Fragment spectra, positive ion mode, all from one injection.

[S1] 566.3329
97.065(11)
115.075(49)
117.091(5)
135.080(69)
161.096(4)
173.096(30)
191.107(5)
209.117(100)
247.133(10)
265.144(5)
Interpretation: Tentative composition C30H48NO9+. Estimated probability 0.56. Retention time: 551 s.
Peaks:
  m/z 97.065 C6H9O+
  m/z 115.075 C6H11O2+
  m/z 117.091 C6H13O2+
  m/z 135.080 C9H11O+
  m/z 161.096 C11H13O+
  m/z 173.096 C12H13O+
  m/z 191.107 C12H15O2+
  m/z 209.117 C12H17O3+
  m/z 247.133 C15H19O3+
  m/z 265.144 C15H21O4+

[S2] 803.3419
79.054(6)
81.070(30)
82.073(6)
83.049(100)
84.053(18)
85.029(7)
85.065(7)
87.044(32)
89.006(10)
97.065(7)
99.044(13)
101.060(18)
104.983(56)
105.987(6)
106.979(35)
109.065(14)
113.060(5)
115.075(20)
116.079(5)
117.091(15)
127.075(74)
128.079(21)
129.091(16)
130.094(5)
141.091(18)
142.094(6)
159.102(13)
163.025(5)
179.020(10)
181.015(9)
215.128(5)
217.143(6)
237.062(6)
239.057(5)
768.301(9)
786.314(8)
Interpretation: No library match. Formula: undetermined. By mass alone: 159.102 C8H15O3+, 141.091 C8H13O2+, 129.091 C7H13O2+, 127.075 C7H11O2+, 117.091 C6H13O2+, 115.075 C6H11O2+, 109.065 C7H9O+, 101.060 C5H9O2+, 99.044 C5H7O2+, 97.065 C6H9O+, 87.044 C4H7O2+, 85.065 C5H9O+, 85.029 C4H5O2+, 83.049 C5H7O+, 81.070 C6H9+, 79.054 C6H7+. Retention time: 555 s.

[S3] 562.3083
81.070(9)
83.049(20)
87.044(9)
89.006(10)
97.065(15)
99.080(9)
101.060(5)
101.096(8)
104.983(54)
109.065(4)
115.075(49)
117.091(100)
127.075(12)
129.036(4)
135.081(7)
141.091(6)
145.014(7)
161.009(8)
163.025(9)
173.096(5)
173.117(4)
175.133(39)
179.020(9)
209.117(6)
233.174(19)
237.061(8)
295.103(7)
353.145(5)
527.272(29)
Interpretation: Tentative composition C24H52NO9S2+. Estimated probability 0.68. Retention time: 555 s.
Peaks:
  m/z 81.070 C6H9+
  m/z 83.049 C5H7O+
  m/z 87.044 C4H7O2+
  m/z 89.006 C3H5OS+
  m/z 97.065 C6H9O+
  m/z 99.080 C6H11O+
  m/z 101.060 C5H9O2+
  m/z 101.096 C6H13O+
  m/z 109.065 C7H9O+
  m/z 115.075 C6H11O2+
  m/z 117.091 C6H13O2+
  m/z 127.075 C7H11O2+
  m/z 129.036 C6H9OS+
  m/z 135.081 C9H11O+
  m/z 141.091 C8H13O2+
  m/z 173.096 C12H13O+
  m/z 173.117 C9H17O3+
  m/z 175.133 C9H19O3+
  m/z 209.117 C12H17O3+
  m/z 233.174 C12H25O4+
  m/z 527.272 C24H47O8S2+ (H2O + NH3 lost)

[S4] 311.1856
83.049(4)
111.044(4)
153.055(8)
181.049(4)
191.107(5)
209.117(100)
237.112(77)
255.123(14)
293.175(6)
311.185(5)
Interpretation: C17H27O5+; most likely C17H26O5 as [M+H]+. No structure assigned. Estimated probability 0.83. Retention time: 556 s.
Peaks:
  m/z 83.049 C5H7O+
  m/z 111.044 C6H7O2+
  m/z 153.055 C8H9O3+
  m/z 181.049 C9H9O4+
  m/z 191.107 C12H15O2+
  m/z 209.117 C12H17O3+
  m/z 237.112 C13H17O4+ (C4H10O lost)
  m/z 255.123 C13H19O5+ (C4H8 lost)
  m/z 293.175 C17H25O4+ (H2O lost)
  m/z 311.185 C17H27O5+ precursor

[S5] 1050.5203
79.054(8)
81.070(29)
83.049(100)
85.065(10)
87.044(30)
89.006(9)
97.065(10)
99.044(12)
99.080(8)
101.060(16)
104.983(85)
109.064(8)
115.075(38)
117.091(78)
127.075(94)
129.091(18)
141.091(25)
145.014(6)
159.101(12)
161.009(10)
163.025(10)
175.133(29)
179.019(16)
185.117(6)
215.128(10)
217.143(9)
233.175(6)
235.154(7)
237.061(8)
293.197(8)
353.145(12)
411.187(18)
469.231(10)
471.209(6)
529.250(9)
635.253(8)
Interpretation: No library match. Formula: undetermined. By mass alone: 141.091 C8H13O2+, 129.091 C7H13O2+, 127.075 C7H11O2+, 117.091 C6H13O2+, 115.075 C6H11O2+, 101.060 C5H9O2+, 99.080 C6H11O+, 99.044 C5H7O2+, 97.065 C6H9O+, 87.044 C4H7O2+, 85.065 C5H9O+, 83.049 C5H7O+, 81.070 C6H9+, 79.054 C6H7+. Retention time: 556 s.

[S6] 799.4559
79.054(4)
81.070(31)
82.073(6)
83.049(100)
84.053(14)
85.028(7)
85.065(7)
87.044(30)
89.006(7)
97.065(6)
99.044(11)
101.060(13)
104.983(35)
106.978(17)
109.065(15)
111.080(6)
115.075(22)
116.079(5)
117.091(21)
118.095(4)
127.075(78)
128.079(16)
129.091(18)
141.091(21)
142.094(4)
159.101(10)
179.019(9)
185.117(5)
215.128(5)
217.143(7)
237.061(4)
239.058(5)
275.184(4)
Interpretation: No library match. Formula: undetermined. By mass alone: 159.101 C8H15O3+, 141.091 C8H13O2+, 129.091 C7H13O2+, 127.075 C7H11O2+, 117.091 C6H13O2+, 115.075 C6H11O2+, 111.080 C7H11O+, 109.065 C7H9O+, 101.060 C5H9O2+, 99.044 C5H7O2+, 97.065 C6H9O+, 87.044 C4H7O2+, 85.065 C5H9O+, 85.028 C4H5O2+, 83.049 C5H7O+, 81.070 C6H9+. Retention time: 556 s.

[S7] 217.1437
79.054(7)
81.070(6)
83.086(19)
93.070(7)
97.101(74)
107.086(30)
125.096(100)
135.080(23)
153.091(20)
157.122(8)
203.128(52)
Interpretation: [M+H]+ of C11H20O4, probably Dimethyl azelate, COC(=O)CCCCCCCC(=O)OC. Estimated probability 0.71. Retention time: 557 s.
Peaks:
  m/z 79.054 C6H7+
  m/z 81.070 C6H9+
  m/z 83.086 C6H11+
  m/z 93.070 C7H9+
  m/z 97.101 C7H13+
  m/z 107.086 C8H11+
  m/z 125.096 C8H13O+ (C3H8O3 lost)
  m/z 135.080 C9H11O+ (C2H10O3 lost)
  m/z 153.091 C9H13O2+ (C2H8O2 lost)
  m/z 157.122 C9H17O2+ (piece *CCCCCCCC(=O)OC)
  m/z 203.128 C10H19O4+ (CH2 lost)
Chance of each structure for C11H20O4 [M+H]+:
  71% Dimethyl azelate, COC(=O)CCCCCCCC(=O)OC
  4% 10-Methoxy-10-oxodecanoic acid, COC(=O)CCCCCCCCC(=O)O
  25% none of these

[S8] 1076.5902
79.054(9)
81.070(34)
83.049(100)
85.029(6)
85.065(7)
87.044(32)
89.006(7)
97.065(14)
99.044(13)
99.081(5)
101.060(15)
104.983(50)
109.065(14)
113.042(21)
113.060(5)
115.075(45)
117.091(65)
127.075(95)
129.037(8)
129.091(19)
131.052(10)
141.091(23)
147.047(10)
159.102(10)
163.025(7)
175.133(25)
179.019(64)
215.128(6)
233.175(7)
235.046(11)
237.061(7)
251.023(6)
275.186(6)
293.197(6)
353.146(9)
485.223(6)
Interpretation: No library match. Formula: undetermined. By mass alone: 159.102 C8H15O3+, 141.091 C8H13O2+, 129.091 C7H13O2+, 127.075 C7H11O2+, 117.091 C6H13O2+, 115.075 C6H11O2+, 113.060 C6H9O2+, 109.065 C7H9O+, 101.060 C5H9O2+, 99.081 C6H11O+, 99.044 C5H7O2+, 97.065 C6H9O+, 87.044 C4H7O2+, 85.065 C5H9O+, 85.029 C4H5O2+, 83.049 C5H7O+, 81.070 C6H9+, 79.054 C6H7+. Retention time: 557 s.

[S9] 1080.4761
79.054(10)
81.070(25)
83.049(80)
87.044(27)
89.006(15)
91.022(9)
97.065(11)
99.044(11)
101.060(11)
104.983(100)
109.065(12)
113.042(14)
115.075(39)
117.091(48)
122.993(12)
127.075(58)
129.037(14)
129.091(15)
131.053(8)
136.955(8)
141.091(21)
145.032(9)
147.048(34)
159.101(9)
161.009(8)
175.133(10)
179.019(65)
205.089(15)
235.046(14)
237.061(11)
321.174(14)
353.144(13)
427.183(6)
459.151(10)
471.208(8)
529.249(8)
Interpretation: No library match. Formula: undetermined. By mass alone: 159.101 C8H15O3+, 129.091 C7H13O2+, 127.075 C7H11O2+, 117.091 C6H13O2+, 115.075 C6H11O2+, 109.065 C7H9O+, 101.060 C5H9O2+, 99.044 C5H7O2+, 97.065 C6H9O+, 87.044 C4H7O2+, 83.049 C5H7O+, 81.070 C6H9+, 79.054 C6H7+. Retention time: 557 s.

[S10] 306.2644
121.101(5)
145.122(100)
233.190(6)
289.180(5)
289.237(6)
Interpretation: Tentative composition C16H36NO4+. Estimated probability 0.78. Retention time: 562 s.
Peaks:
  m/z 121.101 C9H13+
  m/z 145.122 C8H17O2+
  m/z 289.237 C16H33O4+ (NH3 lost)

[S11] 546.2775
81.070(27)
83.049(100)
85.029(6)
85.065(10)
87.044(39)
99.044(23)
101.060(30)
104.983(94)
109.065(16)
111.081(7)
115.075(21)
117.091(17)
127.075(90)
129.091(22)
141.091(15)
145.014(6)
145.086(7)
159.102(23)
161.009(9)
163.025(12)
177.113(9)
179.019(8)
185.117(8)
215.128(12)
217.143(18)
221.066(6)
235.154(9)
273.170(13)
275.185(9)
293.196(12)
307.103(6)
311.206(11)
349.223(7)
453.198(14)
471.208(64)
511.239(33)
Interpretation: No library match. Formula: undetermined. Mass differences fit H2O + NH3 to 511.239. By mass alone: 159.102 C8H15O3+, 145.086 C7H13O3+, 141.091 C8H13O2+, 129.091 C7H13O2+, 127.075 C7H11O2+, 117.091 C6H13O2+, 115.075 C6H11O2+, 111.081 C7H11O+, 109.065 C7H9O+, 101.060 C5H9O2+, 99.044 C5H7O2+, 87.044 C4H7O2+, 85.065 C5H9O+, 85.029 C4H5O2+, 83.049 C5H7O+, 81.070 C6H9+. Retention time: 563 s.

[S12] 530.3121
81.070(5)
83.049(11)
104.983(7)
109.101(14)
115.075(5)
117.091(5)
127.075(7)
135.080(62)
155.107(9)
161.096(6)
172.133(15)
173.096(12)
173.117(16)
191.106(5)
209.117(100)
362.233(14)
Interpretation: Tentative composition C30H44NO7+. Estimated probability 0.75. Retention time: 563 s.
Peaks:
  m/z 81.070 C6H9+
  m/z 83.049 C5H7O+
  m/z 104.983 C2HO5+
  m/z 109.101 C8H13+
  m/z 115.075 C6H11O2+
  m/z 117.091 C6H13O2+
  m/z 127.075 C7H11O2+
  m/z 135.080 C9H11O+
  m/z 155.107 C9H15O2+
  m/z 161.096 C11H13O+
  m/z 172.133 C9H18NO2+
  m/z 173.096 C12H13O+
  m/z 173.117 C9H17O3+
  m/z 191.106 C12H15O2+
  m/z 209.117 C12H17O3+
  m/z 362.233 C21H32NO4+

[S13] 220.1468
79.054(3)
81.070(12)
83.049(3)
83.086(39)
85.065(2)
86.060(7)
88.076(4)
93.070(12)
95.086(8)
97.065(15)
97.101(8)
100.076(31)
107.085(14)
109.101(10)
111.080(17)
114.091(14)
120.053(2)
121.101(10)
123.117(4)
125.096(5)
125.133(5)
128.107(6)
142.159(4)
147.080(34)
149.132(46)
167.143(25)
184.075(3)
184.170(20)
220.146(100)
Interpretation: Tentative composition C11H23ClNO+. Estimated probability 0.78. Retention time: 563 s.
Peaks:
  m/z 79.054 C6H7+
  m/z 81.070 C6H9+
  m/z 83.049 C5H7O+
  m/z 83.086 C6H11+
  m/z 85.065 C5H9O+
  m/z 86.060 C4H8NO+
  m/z 88.076 C4H10NO+
  m/z 93.070 C7H9+
  m/z 95.086 C7H11+
  m/z 97.065 C6H9O+
  m/z 97.101 C7H13+
  m/z 100.076 C5H10NO+
  m/z 107.085 C8H11+
  m/z 109.101 C8H13+
  m/z 111.080 C7H11O+
  m/z 114.091 C6H12NO+
  m/z 123.117 C9H15+ (C2H8ClNO lost)
  m/z 125.133 C9H17+ (C2H6ClNO lost)
  m/z 128.107 C7H14NO+ (C4H9Cl lost)
  m/z 142.159 C9H20N+ (C2H3ClO lost)
  m/z 184.170 C11H22NO+ (HCl lost)
  m/z 220.146 C11H23ClNO+ precursor

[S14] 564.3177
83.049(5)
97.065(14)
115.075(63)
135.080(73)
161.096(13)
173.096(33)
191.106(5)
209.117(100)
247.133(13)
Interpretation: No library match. Tentative formulas, best first: C30H46NO9+ 0.86. Assuming C30H46NO9+: main product ions: 247.133 C15H19O3+, 209.117 C12H17O3+, 191.106 C12H15O2+, 173.096 C12H13O+, 161.096 C11H13O+, 135.080 C9H11O+, 115.075 C6H11O2+, 97.065 C6H9O+, 83.049 C5H7O+. Retention time: 566 s.

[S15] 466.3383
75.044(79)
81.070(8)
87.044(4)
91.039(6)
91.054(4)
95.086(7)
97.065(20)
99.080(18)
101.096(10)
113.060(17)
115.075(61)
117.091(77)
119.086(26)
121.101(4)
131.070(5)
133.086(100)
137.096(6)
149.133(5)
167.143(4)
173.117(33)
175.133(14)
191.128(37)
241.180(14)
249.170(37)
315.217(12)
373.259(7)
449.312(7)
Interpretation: C23H48NO8+; most likely C23H44O8 as [M+NH4]+. No structure assigned. Estimated probability 0.80. Retention time: 566 s.
Peaks:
  m/z 75.044 C3H7O2+
  m/z 81.070 C6H9+
  m/z 87.044 C4H7O2+
  m/z 91.039 C3H7O3+
  m/z 91.054 C7H7+
  m/z 95.086 C7H11+
  m/z 97.065 C6H9O+
  m/z 99.080 C6H11O+
  m/z 101.096 C6H13O+
  m/z 113.060 C6H9O2+
  m/z 115.075 C6H11O2+
  m/z 117.091 C6H13O2+
  m/z 119.086 C9H11+
  m/z 121.101 C9H13+
  m/z 131.070 C6H11O3+
  m/z 133.086 C6H13O3+
  m/z 137.096 C9H13O+
  m/z 149.133 C11H17+
  m/z 167.143 C11H19O+
  m/z 173.117 C9H17O3+
  m/z 175.133 C9H19O3+
  m/z 191.128 C9H19O4+
  m/z 241.180 C14H25O3+
  m/z 249.170 C12H25O5+
  m/z 373.259 C20H37O6+ (C3H11NO2 lost)
  m/z 449.312 C23H45O8+ (NH3 lost)

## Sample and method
Source given for the study: environmental samples
Mass spectrometer: Q Exactive
Preparation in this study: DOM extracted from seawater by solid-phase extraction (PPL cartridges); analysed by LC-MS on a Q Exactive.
This injection: material: coral reef seawater dissolved organic matter; method: Q Exactive LC-MS; setting: coral reef; extract: solid-phase extraction (PPL)
Study: DOM - Curacao Coral Reef
